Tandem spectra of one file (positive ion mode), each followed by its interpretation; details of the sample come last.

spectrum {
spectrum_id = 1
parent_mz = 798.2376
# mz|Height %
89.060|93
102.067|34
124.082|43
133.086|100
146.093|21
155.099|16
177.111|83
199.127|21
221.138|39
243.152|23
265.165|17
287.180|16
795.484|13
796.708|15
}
Small ions: 133.086 C6H13O3+, 89.060 C4H9O2+. Possible markers: 133.086 (polyethylene glycol unit), 89.060 (polyethylene glycol unit). Eluted at 254 s.

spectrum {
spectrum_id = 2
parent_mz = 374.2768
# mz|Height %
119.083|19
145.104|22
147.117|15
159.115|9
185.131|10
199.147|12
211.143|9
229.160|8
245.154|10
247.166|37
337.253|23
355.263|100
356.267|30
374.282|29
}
Small ions: 147.117 C11H15+. Eluted at 250 s.

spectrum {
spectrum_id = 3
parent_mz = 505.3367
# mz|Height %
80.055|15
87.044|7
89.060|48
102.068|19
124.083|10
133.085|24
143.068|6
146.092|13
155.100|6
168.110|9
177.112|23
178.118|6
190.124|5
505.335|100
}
Ion formula probably C29H46NO6+. The selected precursor is its M+1 isotope peak. Eluted at 253 s.

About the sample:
Sample origin: Homo sapiens
Instrument: impact
Study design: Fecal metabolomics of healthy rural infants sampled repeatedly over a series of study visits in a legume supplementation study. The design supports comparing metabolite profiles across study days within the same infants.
Clinical group: healthy
Material: feces
Method: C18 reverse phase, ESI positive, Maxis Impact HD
Extract: ethanol-water (9:1)
Time: day 24
Data set: Malawi Legume Study
